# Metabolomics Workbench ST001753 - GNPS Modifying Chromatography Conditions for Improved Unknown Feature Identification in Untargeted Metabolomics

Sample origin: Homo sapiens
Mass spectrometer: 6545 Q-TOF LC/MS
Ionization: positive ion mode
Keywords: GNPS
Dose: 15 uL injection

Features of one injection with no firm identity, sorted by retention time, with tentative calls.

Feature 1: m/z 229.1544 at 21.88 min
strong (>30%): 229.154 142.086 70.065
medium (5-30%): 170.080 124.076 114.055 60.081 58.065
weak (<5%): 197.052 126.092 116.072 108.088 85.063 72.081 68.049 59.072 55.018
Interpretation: Tentatively Tmap, CC(C(=O)N1CCCC1C(=O)[O-])[N+](C)(C)C (C11H21N2O3, [M]+).
Chance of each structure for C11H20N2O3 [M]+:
Tmap, CC(C(=O)N1CCCC1C(=O)[O-])[N+](C)(C)C 0.70
not listed 0.30
Assigned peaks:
58.065 C3H8N+
60.081 C3H10N+
68.049 C4H6N+
70.065 C4H8N+
114.055 C5H8NO2+
124.076 C7H10NO+
142.086 C7H12NO2+
170.080 C8H12NO3+
229.154 precursor

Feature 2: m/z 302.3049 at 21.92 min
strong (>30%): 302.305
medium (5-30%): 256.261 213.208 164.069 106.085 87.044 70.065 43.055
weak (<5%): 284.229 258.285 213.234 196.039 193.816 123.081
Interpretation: Tentative composition C18H40NO2+.
Assigned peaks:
43.055 C3H7+
70.065 C4H8N+
87.044 C4H7O2+
106.085 C4H12NO2+
302.305 precursor

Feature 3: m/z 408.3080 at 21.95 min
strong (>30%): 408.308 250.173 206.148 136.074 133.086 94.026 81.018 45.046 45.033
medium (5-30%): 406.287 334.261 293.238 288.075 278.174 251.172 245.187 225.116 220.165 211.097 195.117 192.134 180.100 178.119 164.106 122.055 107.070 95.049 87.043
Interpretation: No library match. Formula: undetermined. Fragments with one fitting formula: 107.070 C4H11O3+, 87.043 C4H7O2+, 45.033 C2H5O+.

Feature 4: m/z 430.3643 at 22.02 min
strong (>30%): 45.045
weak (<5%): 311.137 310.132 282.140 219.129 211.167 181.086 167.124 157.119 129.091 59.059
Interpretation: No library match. Tentative formulas, best first: C23H48N3O4+, score 0.19.

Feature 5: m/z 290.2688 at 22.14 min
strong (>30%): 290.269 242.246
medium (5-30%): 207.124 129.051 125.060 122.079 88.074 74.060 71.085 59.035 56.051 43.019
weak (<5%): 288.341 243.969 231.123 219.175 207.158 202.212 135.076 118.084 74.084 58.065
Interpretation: Tentatively N,N-bis(2-hydroxyethyl)dodecan-1-amine oxide, CCCCCCCCCCCC[N+]([O-])(CCO)CCO or a related isomer (C16H35NO3, [M+H]+). A better scan would help confirm this.
Chance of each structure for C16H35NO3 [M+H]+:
N,N-bis(2-hydroxyethyl)dodecan-1-amine oxide, CCCCCCCCCCCC[N+]([O-])(CCO)CCO 0.63
not listed 0.37
Assigned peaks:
58.065 C3H8N+
71.085 C5H11+
74.060 C3H8NO+
242.246 C15H32NO+
290.269 precursor

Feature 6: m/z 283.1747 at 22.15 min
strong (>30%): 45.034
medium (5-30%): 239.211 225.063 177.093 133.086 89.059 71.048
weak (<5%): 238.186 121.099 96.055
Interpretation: Tentatively Hexaethylene glycol, OCCOCCOCCOCCOCCOCCO (C12H26O7, [M+H]+). This spectrum alone may not be enough to confirm it.
Chance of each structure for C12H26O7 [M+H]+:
Hexaethylene glycol, OCCOCCOCCOCCOCCOCCO 0.59
not listed 0.41
Assigned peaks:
45.034 C2H5O+
89.059 C4H9O2+
133.086 C6H13O3+

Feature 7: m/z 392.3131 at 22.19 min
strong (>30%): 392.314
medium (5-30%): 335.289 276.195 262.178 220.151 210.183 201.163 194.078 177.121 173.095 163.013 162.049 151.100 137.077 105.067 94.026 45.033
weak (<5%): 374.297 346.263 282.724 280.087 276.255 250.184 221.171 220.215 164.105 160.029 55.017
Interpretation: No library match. Formula: undetermined. Fragments with one fitting formula: 55.017 C3H3O+, 45.033 C2H5O+.

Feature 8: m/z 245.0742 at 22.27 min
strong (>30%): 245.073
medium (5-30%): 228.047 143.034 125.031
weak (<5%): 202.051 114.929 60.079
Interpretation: Tentative composition C7H14N2NaO6+.
Assigned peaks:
125.031 C3H6N2NaO2+
143.034 C6H7O4+
228.047 C7H11NNaO6+
245.073 precursor

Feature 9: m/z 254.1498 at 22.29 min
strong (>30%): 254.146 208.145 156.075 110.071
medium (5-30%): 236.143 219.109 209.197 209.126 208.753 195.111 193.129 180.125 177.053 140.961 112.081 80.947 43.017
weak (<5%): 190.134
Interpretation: Tentatively 2-(hexanoylamino)-3-(1H-imidazol-5-yl)propanoic acid, CCCCCC(=O)NC(Cc1cnc[nH]1)C(=O)O or a related isomer (C12H19N3O3, [M+H]+). A better scan would help confirm this.
Chance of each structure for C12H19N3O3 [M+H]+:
CC(C)CCC(=O)NC(Cc1cnc[nH]1)C(=O)O (in silico) 0.08
2-(hexanoylamino)-3-(1H-imidazol-5-yl)propanoic acid, CCCCCC(=O)NC(Cc1cnc[nH]1)C(=O)O 0.03
not listed 0.89
Assigned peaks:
43.017 C2H3O+
110.071 C5H8N3+
180.125 C10H16N2O+•
208.145 C11H18N3O+

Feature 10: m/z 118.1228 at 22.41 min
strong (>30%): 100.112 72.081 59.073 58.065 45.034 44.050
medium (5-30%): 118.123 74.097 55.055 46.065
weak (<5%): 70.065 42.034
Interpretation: [M+H]+ of C6H15NO, probably N,N-Diethylethanolamine, CCN(CC)CCO. Class: Organonitrogen compounds.
Chance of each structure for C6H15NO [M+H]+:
N,N-Diethylethanolamine, CCN(CC)CCO 0.80
not listed 0.20
Assigned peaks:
44.050 C2H6N+
45.034 C2H5O+
46.065 C2H8N+
55.055 C4H7+
58.065 C3H8N+
72.081 C4H10N+
74.097 C4H12N+
100.112 C6H14N+
118.123 precursor

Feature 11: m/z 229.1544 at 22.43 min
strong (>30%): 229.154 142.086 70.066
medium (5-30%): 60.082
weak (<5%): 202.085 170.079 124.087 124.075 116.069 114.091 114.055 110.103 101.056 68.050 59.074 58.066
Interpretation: Tentatively Tmap, CC(C(=O)N1CCCC1C(=O)[O-])[N+](C)(C)C (C11H21N2O3, [M]+). Class: Carboxylic acids and derivatives.
Chance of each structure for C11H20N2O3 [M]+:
Tmap, CC(C(=O)N1CCCC1C(=O)[O-])[N+](C)(C)C 0.70
not listed 0.30
Assigned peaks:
60.082 C3H10N+
68.050 C4H6N+
70.066 C4H8N+
114.055 C5H8NO2+
114.091 C6H12NO+
124.075 C7H10NO+
142.086 C7H12NO2+
229.154 precursor

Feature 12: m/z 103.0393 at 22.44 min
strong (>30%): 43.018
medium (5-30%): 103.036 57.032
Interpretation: Tentatively Acetoacetic acid, CC(=O)CC(=O)O (C4H6O3, [M+H]+). A better scan would help confirm this.
Chance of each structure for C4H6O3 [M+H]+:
Acetoacetic acid, CC(=O)CC(=O)O 0.57
not listed 0.43
Assigned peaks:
43.018 C2H3O+

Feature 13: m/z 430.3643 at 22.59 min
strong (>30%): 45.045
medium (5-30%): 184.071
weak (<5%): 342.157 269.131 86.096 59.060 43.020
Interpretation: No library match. Tentative formulas, best first: C23H48N3O4+, score 0.58. The first would be C23H47N3O4 as [M+H]+.

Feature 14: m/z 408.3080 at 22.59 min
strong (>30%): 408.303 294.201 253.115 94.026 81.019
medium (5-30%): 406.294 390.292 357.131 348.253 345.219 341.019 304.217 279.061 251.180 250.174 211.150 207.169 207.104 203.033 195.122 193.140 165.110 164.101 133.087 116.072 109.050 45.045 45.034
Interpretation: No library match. Formula: undetermined. Fragments with one fitting formula: 133.087 C6H13O3+, 45.034 C2H5O+. Commonly read as 133.087 (polyethylene glycol unit), though other structures fit.

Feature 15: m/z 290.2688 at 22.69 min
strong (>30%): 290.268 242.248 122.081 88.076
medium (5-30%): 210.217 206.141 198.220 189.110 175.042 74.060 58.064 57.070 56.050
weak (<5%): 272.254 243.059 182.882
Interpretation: Tentatively N,N-bis(2-hydroxyethyl)dodecan-1-amine oxide, CCCCCCCCCCCC[N+]([O-])(CCO)CCO or a related isomer (C16H35NO3, [M+H]+).
Chance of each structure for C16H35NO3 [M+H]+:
N,N-bis(2-hydroxyethyl)dodecan-1-amine oxide, CCCCCCCCCCCC[N+]([O-])(CCO)CCO 0.53
not listed 0.47
Assigned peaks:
56.050 C3H6N+
57.070 C4H9+
58.064 C3H8N+
74.060 C3H8NO+
88.076 C4H10NO+
122.081 C4H12NO3+
198.220 C13H28N+
242.248 C15H32NO+
290.268 precursor

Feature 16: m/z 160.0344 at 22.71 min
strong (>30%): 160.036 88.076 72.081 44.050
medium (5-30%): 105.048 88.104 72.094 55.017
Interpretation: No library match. Formula: undetermined. Fragments with one fitting formula: 55.017 C3H3O+.

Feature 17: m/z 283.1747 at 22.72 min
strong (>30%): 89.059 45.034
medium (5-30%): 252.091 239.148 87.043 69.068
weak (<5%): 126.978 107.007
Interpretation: Composition C12H27O7+; not identified further. A better scan would help confirm this.

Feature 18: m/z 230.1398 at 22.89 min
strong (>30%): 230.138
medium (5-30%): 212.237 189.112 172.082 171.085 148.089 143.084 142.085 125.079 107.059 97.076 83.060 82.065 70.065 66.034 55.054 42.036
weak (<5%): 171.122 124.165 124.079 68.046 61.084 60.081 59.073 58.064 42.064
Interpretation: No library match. Formula: undetermined. Fragments with one fitting formula: 97.076 C5H9N2+, 83.060 C4H7N2+, 82.065 C5H8N+, 70.065 C4H8N+, 66.034 C4H4N+, 60.081 C3H10N+, 55.054 C4H7+. Commonly read as 70.065 (proline immonium), though other structures fit.

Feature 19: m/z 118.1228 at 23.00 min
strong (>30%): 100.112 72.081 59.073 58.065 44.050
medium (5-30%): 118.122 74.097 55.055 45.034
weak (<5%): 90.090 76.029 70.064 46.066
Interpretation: [M+H]+ of C6H15NO, probably N,N-Diethylethanolamine, CCN(CC)CCO. Class: Organonitrogen compounds.
Chance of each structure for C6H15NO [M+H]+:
N,N-Diethylethanolamine, CCN(CC)CCO 0.80
not listed 0.20
Assigned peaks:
44.050 C2H6N+
45.034 C2H5O+
55.055 C4H7+
58.065 C3H8N+
72.081 C4H10N+
74.097 C4H12N+
100.112 C6H14N+
118.122 precursor
